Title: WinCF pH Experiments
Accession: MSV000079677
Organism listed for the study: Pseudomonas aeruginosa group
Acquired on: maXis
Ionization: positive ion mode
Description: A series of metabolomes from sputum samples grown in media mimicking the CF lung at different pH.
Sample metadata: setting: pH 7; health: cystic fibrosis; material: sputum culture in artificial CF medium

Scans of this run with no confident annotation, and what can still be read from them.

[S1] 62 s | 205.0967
[103.0536, 16%][C8H7+ (C3H6N2O2 lost)] [115.0545, 68%][C9H7+ (C2H6N2O2 lost)] [116.0568, 23%] [117.0597, 20%] [118.0649, 100%][C8H8N+ (C3H5NO2 lost)] [119.0726, 14%][C8H9N+•] [130.0648, 25%][C9H8N+ (C2H5NO2 lost)] [132.0782, 28%] [133.0864, 19%] [142.0659, 28%][C10H8N+ (CH5NO2 lost)] [143.0731, 49%][C10H9N+•] [144.0793, 21%] [146.0582, 34%] [147.0580, 16%]
Best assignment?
Tentatively Tryptophan, NC(Cc1c[nH]c2ccccc12)C(=O)O (C11H12N2O2, [M+H]+). Class: Indoles and derivatives. A better scan would help confirm this. Estimated probability 0.67.
Chance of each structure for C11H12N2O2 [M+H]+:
- 67% Tryptophan, NC(Cc1c[nH]c2ccccc12)C(=O)O
- 33% other

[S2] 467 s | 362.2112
[105.0332, 26%][C7H5O+] [107.9686, 10%] [129.0322, 9%] [159.0770, 10%] [204.0815, 33%][C15H10N+ (C9H18O2 lost)] [204.1197, 14%] [205.0835, 10%] [232.0739, 100%][C16H10NO+ (C8H18O lost)] [233.0762, 11%] [234.0853, 13%] [250.0824, 18%] [251.0839, 9%] [327.2050, 9%] [360.3579, 16%]
Annotation?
Tentatively Octocrylene, CCCCC(CC)COC(=O)C(C#N)=C(c1ccccc1)c1ccccc1 (C24H27NO2, [M+H]+). Class: Benzene and substituted derivatives. Estimated probability 0.62.
Chance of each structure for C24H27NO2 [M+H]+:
- 62% Octocrylene, CCCCC(CC)COC(=O)C(C#N)=C(c1ccccc1)c1ccccc1
- 38% other

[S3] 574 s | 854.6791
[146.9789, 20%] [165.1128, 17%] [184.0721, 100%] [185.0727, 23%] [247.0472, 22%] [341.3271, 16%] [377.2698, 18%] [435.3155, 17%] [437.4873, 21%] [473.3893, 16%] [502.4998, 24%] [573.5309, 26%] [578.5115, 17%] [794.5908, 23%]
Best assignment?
Tentative composition C49H94N2O7P+.

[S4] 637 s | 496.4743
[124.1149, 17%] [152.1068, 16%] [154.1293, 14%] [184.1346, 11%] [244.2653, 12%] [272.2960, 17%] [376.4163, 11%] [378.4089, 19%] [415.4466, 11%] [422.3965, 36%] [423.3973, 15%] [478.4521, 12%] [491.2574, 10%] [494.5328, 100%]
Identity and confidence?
Unknown.

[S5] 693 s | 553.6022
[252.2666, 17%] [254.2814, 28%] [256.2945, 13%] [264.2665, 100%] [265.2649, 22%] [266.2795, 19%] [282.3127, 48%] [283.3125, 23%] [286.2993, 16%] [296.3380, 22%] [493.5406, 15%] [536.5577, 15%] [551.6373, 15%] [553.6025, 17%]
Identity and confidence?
Tentative composition C36H77N2O+. Another ion of the same compound would help confirm this.
